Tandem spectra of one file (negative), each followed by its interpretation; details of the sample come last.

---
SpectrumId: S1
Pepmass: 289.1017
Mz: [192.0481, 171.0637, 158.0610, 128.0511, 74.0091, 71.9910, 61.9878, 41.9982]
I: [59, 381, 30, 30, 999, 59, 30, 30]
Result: Ion formula C15H17N2O2S-; adduct and structure open. This scan alone may not settle the call. Some main peaks are unassigned, so the spectrum may be mixed. Retention time: 2.5 min.

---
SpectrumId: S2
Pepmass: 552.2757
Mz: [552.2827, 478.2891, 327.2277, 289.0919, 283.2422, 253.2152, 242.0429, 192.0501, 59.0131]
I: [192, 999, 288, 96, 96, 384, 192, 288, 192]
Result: Tentative formulas, best first: C28H43NO8P- (100% of fragment height). Fragments with one fitting formula: 59.0131 C2H3O2-. The spectrum may be mixed. Retention time: 2.5 min.

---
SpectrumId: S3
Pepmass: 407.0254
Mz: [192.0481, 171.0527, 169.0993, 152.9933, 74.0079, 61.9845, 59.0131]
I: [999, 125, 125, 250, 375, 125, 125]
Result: Tentative formulas, best first: C13H15N2O9S2- (100% of fragment height). Fragments with one fitting formula: 59.0131 C2H3O2-. The spectrum may be mixed. Retention time: 2.5 min.

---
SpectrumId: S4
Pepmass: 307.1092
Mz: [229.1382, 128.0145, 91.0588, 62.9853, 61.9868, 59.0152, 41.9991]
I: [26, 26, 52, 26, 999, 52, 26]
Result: Best ion formula, uncertain: C15H19N2O3S-. This scan alone may not settle the call. Confidence 0.86. Retention time: 2.6 min.
Peak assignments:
  91.0588 C4H11S-
  59.0152 C2H3O2-

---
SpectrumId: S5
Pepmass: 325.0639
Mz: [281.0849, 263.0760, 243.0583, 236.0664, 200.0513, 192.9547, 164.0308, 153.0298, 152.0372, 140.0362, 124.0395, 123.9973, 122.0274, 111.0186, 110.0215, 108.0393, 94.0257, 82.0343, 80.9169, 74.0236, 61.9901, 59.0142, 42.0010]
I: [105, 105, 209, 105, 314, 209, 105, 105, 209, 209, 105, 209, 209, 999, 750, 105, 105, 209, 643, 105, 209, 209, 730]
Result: Fragments with one fitting formula: 111.0186 C4H3N2O2-, 74.0236 C2H4NO2-, 59.0142 C2H3O2-. Retention time: 2.6 min.

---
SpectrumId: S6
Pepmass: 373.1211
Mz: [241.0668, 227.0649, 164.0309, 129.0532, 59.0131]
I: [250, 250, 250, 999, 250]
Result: Precursor loses C6H10O4 to 227.0649. Fragments with one fitting formula: 59.0131 C2H3O2-. Retention time: 2.6 min.

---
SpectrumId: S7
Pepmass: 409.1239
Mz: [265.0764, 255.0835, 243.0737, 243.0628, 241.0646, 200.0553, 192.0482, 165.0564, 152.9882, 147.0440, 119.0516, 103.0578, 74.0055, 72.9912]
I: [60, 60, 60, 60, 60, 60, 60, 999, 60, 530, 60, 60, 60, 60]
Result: Unassigned. Retention time: 2.6 min.

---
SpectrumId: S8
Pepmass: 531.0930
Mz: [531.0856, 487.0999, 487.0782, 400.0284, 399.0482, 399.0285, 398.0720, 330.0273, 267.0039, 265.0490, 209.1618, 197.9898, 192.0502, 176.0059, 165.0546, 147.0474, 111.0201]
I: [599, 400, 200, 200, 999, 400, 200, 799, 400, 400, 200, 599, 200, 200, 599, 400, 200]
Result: Tentative formulas, best first: C20H23N2O13S- (95% of fragment height). Precursor loses CO2 to 487.0999, C5H8O4 to 399.0482. Retention time: 2.6 min.

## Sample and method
Source: Homo sapiens
Instrument: ABI Sciex 6600 TripleTOF
Preparation in this study: Cells washed with PBS, extracted with cold methanol/acetonitrile (1:1), dried, redissolved in acetonitrile/water; HILIC (BEH Amide) with ammonium acetate/hydroxide and acetonitrile gradient; AB Sciex 6600 TripleTOF, positive and negative modes.
Genotype: circLARP2 knockout
Strain: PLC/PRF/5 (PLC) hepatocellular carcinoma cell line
Material: Cultured cells
Run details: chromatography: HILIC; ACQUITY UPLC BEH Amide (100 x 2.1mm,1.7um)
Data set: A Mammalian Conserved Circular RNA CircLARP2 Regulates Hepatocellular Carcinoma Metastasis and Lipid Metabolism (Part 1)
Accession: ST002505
